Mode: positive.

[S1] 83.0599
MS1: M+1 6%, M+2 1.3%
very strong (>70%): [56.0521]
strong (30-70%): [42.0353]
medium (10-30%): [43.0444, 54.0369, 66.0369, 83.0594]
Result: The ion is C4H7N2+. Possibly formed in the source. Much of the strong signal is not assigned to this ion. Elutes at 5.8 min.

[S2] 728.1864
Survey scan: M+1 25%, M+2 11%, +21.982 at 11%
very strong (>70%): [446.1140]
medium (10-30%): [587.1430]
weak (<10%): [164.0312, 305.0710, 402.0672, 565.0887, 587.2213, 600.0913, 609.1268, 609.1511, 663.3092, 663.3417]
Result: Formula candidates: C27H38NO22+ (score 0.45, explains 86%); C38H35NO12P+ (score 0.26, explains 86%). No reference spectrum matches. Elutes at 5.8 min.

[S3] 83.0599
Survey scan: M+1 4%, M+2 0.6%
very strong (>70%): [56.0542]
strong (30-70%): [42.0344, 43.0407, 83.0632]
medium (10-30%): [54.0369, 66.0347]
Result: The ion is C4H7N2+. Possibly formed in the source. Estimated probability 0.98. Elutes at 5.8 min.
Assigned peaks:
42.0344 = C2H4N+ loss of C2H3N
66.0347 = C4H4N+ loss of NH3

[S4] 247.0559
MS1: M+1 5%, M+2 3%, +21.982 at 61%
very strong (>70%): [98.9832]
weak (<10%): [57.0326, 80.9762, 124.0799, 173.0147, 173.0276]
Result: Tentatively glycero-3-phospho-(1'-glycerol), O=P(O)(OCC(O)CO)OCC(O)CO (C6H15O8P, [M+H]+). Estimated probability 0.68. Elutes at 5.8 min.
Possible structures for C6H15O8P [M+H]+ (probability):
glycero-3-phospho-(1'-glycerol), O=P(O)(OCC(O)CO)OCC(O)CO, p=68%
O=P(O)(OCC(O)CO)OC(CO)CO, p=4%
other, p=28%
Assigned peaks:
57.0326 = C3H5O+
98.9832 = H4O4P+

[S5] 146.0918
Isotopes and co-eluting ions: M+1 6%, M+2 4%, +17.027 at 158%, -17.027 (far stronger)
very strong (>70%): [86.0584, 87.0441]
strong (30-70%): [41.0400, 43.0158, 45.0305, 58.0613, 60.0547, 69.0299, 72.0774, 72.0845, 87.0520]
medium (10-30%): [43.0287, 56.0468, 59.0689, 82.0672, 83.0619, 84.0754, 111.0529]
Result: The ion is C5H12N3O2+. A better scan would help confirm this. Much of the strong signal is not assigned to this ion. Elutes at 5.8 min.

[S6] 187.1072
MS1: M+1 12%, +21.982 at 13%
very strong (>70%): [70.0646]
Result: The ion is C8H15N2O3+. A better scan would help confirm this. Estimated probability 0.97. Elutes at 5.8 min.
Possible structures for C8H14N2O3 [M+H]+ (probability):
Alanyl-proline, CC(N)C(=O)N1CCCC1C(=O)O, p=11%
Methyl prolylglycinate, COC(=O)CNC(=O)C1CCCN1, p=5%
other, p=84%
Assigned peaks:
70.0646 = C4H8N+

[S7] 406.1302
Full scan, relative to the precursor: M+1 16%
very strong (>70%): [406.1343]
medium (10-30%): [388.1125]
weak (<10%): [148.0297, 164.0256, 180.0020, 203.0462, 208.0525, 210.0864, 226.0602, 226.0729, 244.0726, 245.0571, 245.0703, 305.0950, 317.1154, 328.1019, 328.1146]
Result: The ion is C14H25NNaO11+. A better scan would help confirm this. Elutes at 5.8 min.

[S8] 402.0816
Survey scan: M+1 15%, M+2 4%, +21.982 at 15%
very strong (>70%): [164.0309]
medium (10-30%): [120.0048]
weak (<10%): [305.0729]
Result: Formula candidates: C11H22N3O9P2+ (score 0.16, explains 100%). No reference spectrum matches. Elutes at 5.8 min.

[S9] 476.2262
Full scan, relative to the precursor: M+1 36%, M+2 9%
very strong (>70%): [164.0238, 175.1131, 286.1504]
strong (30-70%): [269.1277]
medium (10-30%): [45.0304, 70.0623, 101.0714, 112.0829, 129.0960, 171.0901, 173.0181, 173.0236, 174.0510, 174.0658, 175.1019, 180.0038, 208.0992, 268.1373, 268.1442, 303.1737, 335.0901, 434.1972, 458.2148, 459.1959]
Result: Losses from the precursor: H2O to 458.2148. Low-mass fragments fit 101.0714 C4H9N2O+. Formula candidates: C24H31N5NaO4+ (score 0.33, explains 88%). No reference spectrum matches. Elutes at 5.8 min.

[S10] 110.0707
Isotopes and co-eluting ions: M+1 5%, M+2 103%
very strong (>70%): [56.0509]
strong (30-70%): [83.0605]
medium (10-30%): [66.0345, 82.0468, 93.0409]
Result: Likely formula C5H7N3 ([M+H]+, ion C5H8N3+). Elutes at 5.9 min.

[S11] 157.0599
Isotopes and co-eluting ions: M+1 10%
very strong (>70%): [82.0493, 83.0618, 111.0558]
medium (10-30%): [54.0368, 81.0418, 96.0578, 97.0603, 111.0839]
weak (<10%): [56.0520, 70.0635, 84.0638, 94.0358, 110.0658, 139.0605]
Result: Losses from the precursor: CH2O2 to 111.0558. Low-mass fragments fit 111.0558 C5H7N2O+. Formula: undetermined. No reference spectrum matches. Elutes at 5.9 min.

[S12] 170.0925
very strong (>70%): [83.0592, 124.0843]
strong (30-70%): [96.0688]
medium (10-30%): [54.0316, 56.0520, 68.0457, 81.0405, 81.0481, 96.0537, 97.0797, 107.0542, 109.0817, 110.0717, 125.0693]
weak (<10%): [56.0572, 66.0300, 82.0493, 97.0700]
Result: The ion is C7H12N3O2+. Another ion of the same compound would help confirm this. Elutes at 5.9 min.

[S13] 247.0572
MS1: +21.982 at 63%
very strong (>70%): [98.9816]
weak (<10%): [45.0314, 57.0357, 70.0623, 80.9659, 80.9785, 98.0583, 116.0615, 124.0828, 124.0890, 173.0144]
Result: Tentative composition C6H16O8P+. Another ion of the same compound would help confirm this. Much of the strong signal is not assigned to this ion. Elutes at 5.9 min.

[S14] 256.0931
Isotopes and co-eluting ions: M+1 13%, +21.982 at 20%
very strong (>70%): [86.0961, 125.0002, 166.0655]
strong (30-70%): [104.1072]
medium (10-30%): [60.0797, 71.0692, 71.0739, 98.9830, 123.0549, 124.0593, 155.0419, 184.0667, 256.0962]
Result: Tentative composition C8H19NO6P+. A better scan would help confirm this. Estimated probability 0.72. Elutes at 5.9 min.
Assigned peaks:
60.0797 = C3H10N+
86.0961 = C5H12N+
98.9830 = H4O4P+
104.1072 = C5H14NO+
125.0002 = C2H6O4P+
256.0962 = C8H19NO6P+ (precursor)

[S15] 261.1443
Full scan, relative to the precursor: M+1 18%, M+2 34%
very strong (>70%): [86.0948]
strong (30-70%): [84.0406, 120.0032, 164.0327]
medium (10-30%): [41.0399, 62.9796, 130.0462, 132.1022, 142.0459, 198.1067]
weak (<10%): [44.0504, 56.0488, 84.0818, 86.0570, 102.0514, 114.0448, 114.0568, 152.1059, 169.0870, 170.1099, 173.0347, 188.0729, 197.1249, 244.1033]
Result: The ion is C11H21N2O5+. Much of the strong signal is not assigned to this ion. Elutes at 5.9 min.

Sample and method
Species: Homo sapiens
Mass spectrometer: ABI Sciex 6600 TripleTOF
Material: Cultured cells
Genotype: wild type
Strain: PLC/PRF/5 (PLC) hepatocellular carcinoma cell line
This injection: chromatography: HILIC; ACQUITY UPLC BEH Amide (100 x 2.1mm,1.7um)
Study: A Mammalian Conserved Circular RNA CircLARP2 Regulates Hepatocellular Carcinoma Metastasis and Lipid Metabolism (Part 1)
